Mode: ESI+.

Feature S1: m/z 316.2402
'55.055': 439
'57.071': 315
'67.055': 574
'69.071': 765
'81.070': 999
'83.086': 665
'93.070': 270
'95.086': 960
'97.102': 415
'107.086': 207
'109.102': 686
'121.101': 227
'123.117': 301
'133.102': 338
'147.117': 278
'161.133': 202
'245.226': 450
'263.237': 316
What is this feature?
By mass alone: 161.133 C12H17+, 147.117 C11H15+, 133.102 C10H13+, 123.117 C9H15+, 121.101 C9H13+, 109.102 C8H13+, 107.086 C8H11+, 97.102 C7H13+, 95.086 C7H11+, 93.070 C7H9+, 83.086 C6H11+, 81.070 C6H9+, 69.071 C5H9+, 67.055 C5H7+. Candidate ion formulas, none certain: C18H35ClNO+ 0.08. Eluted at 605 s.

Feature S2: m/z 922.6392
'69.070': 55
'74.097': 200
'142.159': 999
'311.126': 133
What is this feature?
By mass alone: 142.159 C9H20N+, 74.097 C4H12N+, 69.070 C5H9+. Eluted at 807 s.

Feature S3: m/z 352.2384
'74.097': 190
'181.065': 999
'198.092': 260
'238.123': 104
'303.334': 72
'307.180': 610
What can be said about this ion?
Ion C22H30N3O+, likely [M+H]+ of C22H29N3O; structure open. Eluted at 550 s.
Structure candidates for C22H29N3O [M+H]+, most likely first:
N-[4-(4-methylpiperazin-1-yl)butyl]-4-phenylbenzamide, CN1CCN(CCCCNC(=O)c2ccc(-c3ccccc3)cc2)CC1 (0.18)
something else (0.82)
Assigned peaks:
74.097 C4H12N+
181.065 C13H9O+ loss of C9H21N3
198.092 C13H12NO+ loss of C9H18N2
238.123 C16H16NO+ loss of C6H14N2

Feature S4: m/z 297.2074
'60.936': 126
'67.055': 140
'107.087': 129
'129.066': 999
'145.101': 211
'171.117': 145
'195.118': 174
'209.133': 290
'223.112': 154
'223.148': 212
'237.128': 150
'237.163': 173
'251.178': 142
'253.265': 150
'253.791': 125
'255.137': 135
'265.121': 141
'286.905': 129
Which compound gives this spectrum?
By mass alone: 67.055 C5H7+. Eluted at 543 s.

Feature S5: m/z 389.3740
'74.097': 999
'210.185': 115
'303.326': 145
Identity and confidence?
Best ion formula, uncertain: C22H49N2O3+. Eluted at 541 s.
Assigned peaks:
74.097 C4H12N+
210.185 C13H24NO+ loss of C9H25NO2

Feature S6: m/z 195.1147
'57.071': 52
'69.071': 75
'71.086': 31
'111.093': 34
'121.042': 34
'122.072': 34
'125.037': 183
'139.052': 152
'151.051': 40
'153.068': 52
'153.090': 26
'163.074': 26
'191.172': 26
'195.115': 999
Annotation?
Ion C8H20O3P+, likely [M+H]+ of C8H19O3P; structure open. Eluted at 872 s.
Structure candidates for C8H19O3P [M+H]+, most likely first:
Octylphosphonic acid, CCCCCCCCP(=O)(O)O (0.18)
something else (0.82)
Assigned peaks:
57.071 C4H9+ loss of C4H11O3P
69.071 C5H9+ loss of C3H11O3P
71.086 C5H11+ loss of C3H9O3P
125.037 C3H10O3P+ loss of C5H10
139.052 C4H12O3P+ loss of C4H8
153.068 C5H14O3P+ loss of C3H6
195.115 C8H20O3P+ (precursor)

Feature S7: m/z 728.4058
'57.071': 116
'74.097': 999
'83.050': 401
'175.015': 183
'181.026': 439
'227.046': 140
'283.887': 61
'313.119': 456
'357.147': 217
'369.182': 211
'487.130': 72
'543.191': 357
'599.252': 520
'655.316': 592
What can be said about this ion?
By mass alone: 83.050 C5H7O+, 74.097 C4H12N+. Eluted at 729 s.

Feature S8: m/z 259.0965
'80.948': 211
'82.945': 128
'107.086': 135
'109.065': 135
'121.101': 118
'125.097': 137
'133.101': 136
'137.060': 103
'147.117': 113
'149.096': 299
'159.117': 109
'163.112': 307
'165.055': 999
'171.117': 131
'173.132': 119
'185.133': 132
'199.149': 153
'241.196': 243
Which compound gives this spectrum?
Ion C15H15O4+, likely [M+H]+ of C15H14O4; structure open. Eluted at 614 s.

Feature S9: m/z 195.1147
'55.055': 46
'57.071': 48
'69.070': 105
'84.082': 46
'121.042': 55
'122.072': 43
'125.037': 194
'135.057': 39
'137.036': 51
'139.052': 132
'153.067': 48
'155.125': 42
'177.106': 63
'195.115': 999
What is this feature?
Neutral losses: H2O to 177.106, C3H6 to 153.067, C4H8 to 139.052. By mass alone: 69.070 C5H9+, 55.055 C4H7+. Eluted at 849 s.

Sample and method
Source given for the study: environmental samples
Mass spectrometer: Q Exactive HF
Preparation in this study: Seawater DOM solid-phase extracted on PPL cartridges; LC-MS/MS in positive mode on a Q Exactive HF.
Method: LC-MS/MS positive mode, Q Exactive HF
Extract: PPL solid-phase extraction
Setting: ocean cast 12
Material: seawater dissolved organic matter
Dataset: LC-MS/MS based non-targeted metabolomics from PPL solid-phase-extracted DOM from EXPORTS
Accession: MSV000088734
